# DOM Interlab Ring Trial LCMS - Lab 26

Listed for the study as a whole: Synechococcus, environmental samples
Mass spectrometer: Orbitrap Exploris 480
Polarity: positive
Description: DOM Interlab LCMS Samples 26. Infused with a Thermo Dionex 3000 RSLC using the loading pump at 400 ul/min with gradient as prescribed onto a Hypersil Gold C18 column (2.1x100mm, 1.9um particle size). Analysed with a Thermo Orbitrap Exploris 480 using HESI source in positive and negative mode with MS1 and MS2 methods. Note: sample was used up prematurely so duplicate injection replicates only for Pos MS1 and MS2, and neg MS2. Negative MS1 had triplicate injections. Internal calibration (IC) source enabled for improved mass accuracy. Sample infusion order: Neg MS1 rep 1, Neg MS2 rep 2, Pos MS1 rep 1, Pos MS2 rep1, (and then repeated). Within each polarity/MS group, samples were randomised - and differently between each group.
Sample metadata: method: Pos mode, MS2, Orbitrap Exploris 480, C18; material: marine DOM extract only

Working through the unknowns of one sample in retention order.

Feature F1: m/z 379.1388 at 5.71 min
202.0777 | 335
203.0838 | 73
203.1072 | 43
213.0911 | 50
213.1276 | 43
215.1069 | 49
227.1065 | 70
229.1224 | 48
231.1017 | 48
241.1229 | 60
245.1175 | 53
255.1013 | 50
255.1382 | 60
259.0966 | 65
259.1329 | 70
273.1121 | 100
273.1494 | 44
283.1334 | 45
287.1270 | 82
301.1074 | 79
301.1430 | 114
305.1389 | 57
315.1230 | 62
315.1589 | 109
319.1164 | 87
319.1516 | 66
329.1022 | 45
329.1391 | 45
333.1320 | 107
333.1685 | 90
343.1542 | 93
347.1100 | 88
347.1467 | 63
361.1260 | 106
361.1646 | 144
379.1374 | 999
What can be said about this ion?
Precursor loses CH2O2 + H2O to 315.1230, C2H2O3 to 305.1389, C6H8O6 to 203.1072. Fragments: 301.1430 C18H21O4+, 301.1074 C17H17O5+, 287.1270 C17H19O4+, 273.1121 C16H17O4+, 259.1329 C16H19O3+, 227.1065 C15H15O2+. Ion C19H23O8+, likely [M+H]+ of C19H22O8; structure open. Confidence 0.81.

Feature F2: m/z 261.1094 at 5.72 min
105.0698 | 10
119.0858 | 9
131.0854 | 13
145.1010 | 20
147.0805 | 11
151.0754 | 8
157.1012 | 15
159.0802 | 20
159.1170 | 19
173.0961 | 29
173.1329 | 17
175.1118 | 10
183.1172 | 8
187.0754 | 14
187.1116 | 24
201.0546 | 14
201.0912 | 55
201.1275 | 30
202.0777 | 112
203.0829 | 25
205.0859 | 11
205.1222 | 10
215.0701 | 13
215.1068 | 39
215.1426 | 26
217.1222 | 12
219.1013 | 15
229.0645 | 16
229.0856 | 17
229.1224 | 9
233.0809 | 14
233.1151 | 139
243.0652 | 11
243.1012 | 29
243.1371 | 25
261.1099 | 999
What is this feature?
Precursor loses CO to 233.1151. Best ion formula, uncertain: C13H18NaO4+. The call may need more than this one scan. Confidence 0.63.

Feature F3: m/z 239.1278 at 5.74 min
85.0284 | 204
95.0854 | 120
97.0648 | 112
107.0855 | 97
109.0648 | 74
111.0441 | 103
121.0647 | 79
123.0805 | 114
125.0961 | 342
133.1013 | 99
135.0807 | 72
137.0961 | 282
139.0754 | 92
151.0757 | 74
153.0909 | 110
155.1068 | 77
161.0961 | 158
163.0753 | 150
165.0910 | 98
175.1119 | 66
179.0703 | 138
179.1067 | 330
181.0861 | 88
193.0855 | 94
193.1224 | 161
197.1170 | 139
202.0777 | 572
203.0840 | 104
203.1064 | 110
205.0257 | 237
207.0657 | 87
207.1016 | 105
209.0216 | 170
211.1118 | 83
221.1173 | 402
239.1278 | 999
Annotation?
Precursor loses H2O to 221.1173, C2H2O to 197.1170, CH2O2 to 193.1224, C2H4O2 to 179.1067. Ion formula C13H19O4+; adduct and structure open. Confidence 0.99.

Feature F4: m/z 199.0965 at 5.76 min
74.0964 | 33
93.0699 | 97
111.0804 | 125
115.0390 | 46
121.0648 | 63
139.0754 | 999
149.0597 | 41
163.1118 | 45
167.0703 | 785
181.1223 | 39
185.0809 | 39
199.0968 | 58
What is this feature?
Precursor loses CH4O to 167.0703, C2H4O2 to 139.0754. Fragments: 167.0703 C9H11O3+, 139.0754 C8H11O2+, 111.0804 C7H11O+. Ion C10H15O4+, likely [M+H]+ of C10H14O4; structure open. Confidence 0.88.

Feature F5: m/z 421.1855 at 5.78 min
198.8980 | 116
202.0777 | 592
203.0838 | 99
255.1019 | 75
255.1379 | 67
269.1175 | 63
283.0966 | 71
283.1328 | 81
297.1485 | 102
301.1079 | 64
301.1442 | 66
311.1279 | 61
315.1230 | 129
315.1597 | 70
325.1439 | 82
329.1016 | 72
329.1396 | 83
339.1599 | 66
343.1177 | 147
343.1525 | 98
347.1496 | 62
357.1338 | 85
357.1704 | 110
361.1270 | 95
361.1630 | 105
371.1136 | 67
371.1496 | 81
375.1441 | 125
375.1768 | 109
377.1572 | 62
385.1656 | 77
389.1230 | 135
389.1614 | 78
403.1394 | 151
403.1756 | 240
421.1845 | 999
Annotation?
Precursor loses H2O to 403.1756, C2H6O to 375.1441, CH2O2 + H2O to 357.1704. Ion C22H29O8+, likely [M+H]+ of C22H28O8; structure open. Confidence 0.88.

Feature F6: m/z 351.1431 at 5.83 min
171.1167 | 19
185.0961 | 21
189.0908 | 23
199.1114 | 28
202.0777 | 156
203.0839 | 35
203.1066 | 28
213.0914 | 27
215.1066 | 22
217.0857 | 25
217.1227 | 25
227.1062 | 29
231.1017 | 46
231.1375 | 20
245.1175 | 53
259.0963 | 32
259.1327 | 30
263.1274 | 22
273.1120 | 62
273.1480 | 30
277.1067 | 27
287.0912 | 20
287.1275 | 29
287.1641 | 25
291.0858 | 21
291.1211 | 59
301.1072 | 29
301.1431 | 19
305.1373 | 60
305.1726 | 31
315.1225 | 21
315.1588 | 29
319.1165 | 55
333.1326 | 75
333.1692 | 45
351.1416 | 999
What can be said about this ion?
Precursor loses H2O to 333.1326, CH4O to 319.1165, CH2O2 to 305.1373, C2H4O2 to 291.1211. Low-mass fragments fit 171.1167 C13H15+. Ranked ion formulas (unconfirmed): C18H23O7+ 0.78. If right, neutral C18H22O7, [M+H]+.

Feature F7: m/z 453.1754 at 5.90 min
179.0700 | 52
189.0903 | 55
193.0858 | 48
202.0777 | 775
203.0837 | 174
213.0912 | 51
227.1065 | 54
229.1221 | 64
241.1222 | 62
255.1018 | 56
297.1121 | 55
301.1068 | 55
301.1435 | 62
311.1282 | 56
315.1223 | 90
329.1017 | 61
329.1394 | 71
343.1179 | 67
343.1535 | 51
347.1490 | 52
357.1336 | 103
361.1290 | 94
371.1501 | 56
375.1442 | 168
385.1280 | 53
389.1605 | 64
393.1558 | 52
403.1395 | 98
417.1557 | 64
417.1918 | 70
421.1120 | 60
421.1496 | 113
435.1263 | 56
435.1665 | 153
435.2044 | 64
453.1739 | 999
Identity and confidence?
Precursor loses CH4O to 421.1496. Ion C22H29O10+, likely [M+H]+ of C22H28O10; structure open. Confidence 0.82.

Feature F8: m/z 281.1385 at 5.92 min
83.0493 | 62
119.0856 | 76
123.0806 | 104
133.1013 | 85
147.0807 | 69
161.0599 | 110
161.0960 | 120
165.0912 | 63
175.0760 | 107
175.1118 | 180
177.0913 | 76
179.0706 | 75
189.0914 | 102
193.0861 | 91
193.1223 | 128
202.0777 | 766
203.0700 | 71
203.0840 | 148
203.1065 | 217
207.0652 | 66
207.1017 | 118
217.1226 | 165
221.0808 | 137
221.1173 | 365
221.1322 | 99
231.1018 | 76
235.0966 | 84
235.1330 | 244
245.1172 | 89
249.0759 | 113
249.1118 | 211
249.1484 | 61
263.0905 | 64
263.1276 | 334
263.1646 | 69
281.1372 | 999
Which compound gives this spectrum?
Precursor loses H2O to 263.1276, CH4O to 249.1118, CH2O2 to 235.1330, C2H4O2 to 221.1173. Ion formula C15H21O5+; adduct and structure open. Confidence 1.00.

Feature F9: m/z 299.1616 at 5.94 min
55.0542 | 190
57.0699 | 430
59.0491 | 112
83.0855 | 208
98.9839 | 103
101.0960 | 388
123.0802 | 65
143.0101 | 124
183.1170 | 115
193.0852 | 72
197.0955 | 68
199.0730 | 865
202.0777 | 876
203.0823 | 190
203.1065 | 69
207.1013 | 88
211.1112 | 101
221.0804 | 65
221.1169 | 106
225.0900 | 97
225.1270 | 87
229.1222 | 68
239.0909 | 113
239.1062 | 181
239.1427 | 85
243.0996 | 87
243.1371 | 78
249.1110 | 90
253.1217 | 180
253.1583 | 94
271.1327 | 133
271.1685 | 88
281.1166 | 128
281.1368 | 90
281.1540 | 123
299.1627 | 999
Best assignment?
Ion formula C12H28O6P+; adduct and structure open.

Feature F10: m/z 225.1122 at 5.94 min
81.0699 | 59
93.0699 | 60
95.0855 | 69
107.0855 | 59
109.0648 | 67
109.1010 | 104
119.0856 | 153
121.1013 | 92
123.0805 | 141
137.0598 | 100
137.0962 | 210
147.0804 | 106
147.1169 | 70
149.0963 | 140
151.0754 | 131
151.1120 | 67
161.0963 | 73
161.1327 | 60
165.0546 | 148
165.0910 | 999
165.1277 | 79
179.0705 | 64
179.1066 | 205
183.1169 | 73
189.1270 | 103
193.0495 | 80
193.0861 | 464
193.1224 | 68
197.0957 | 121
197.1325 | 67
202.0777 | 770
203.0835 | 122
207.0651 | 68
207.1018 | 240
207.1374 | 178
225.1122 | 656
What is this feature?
Precursor loses H2O to 207.1018, CH4O to 193.0861, CH2O2 to 179.1066, C2H4O2 to 165.0910. Ion C12H17O4+, likely [M+H]+ of C12H16O4; structure open. Confidence 0.82.

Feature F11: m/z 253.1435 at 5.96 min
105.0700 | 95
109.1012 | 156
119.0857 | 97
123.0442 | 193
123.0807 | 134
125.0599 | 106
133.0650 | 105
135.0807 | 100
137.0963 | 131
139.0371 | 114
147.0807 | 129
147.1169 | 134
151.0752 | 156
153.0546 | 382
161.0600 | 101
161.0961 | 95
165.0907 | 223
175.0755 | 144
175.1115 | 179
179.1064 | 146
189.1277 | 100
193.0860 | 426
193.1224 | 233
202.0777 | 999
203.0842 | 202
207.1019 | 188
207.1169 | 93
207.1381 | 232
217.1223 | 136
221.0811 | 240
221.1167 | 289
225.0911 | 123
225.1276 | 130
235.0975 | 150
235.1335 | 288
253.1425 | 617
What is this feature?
Precursor loses H2O to 235.1335, CH4O to 221.1167, CH2O2 to 207.1381, C2H4O2 to 193.1224. Ion formula C14H21O4+; adduct and structure open. Confidence 1.00.

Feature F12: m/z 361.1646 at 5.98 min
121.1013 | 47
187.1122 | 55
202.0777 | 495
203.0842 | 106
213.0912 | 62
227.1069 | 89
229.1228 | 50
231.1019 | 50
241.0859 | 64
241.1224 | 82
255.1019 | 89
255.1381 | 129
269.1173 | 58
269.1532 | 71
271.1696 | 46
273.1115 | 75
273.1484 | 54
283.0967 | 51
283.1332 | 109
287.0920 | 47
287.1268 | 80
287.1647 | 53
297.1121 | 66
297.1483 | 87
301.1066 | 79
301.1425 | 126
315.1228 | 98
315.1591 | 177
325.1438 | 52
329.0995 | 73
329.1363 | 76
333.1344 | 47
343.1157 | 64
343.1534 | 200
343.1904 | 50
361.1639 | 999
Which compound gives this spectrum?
Precursor loses H2O to 343.1534, CH2O2 to 315.1591, C2H6O to 315.1228, C2H4O2 to 301.1425. Ion C20H25O6+, likely [M+H]+ of C20H24O6; structure open. Confidence 0.86.

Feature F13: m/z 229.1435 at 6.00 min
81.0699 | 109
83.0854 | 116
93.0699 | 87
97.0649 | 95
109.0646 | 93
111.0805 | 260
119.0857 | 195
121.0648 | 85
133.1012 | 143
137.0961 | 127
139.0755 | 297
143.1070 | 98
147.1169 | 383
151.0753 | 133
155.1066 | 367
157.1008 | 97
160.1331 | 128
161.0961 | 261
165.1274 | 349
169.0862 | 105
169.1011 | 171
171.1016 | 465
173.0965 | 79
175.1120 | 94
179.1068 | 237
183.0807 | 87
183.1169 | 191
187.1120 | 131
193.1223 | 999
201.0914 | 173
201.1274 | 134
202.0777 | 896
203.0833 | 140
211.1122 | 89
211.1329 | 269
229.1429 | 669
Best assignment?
Precursor loses H2O to 211.1329, 2 H2O to 193.1223, CH2O2 + H2O to 165.1274, C6H10O4 to 83.0854. Ion C12H21O4+, likely [M+H]+ of C12H20O4; structure open. This scan alone may not settle the call. Confidence 0.79.

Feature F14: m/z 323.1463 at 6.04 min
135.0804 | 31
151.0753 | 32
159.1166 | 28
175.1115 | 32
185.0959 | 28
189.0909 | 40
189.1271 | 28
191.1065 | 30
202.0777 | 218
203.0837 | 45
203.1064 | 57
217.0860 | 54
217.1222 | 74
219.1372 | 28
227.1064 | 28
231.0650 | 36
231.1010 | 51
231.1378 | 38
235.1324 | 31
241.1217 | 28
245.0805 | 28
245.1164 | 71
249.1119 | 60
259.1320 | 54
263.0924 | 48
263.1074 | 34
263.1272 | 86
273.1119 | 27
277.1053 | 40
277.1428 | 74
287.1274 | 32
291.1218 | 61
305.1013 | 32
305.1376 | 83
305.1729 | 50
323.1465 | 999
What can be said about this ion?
Precursor loses C2H6O to 277.1053. Best ion formula, uncertain: C15H24NaO6+. The call may need more than this one scan. Confidence 0.66.

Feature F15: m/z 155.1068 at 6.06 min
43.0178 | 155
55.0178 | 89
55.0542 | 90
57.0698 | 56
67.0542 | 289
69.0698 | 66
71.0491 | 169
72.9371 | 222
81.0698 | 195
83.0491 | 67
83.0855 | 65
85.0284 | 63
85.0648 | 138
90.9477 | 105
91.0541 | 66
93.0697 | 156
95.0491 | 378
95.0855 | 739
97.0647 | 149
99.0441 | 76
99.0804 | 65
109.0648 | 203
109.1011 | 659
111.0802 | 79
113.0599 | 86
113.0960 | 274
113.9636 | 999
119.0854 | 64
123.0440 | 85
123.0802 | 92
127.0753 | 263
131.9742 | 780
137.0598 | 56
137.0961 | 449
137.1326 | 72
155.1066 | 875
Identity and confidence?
Precursor loses H2O to 137.0961, C2H2O to 113.0960, CH2O2 to 109.1011, C2H4O2 to 95.0855. Ion C9H15O2+, likely [M+H]+ of C9H14O2; structure open. Confidence 0.82.
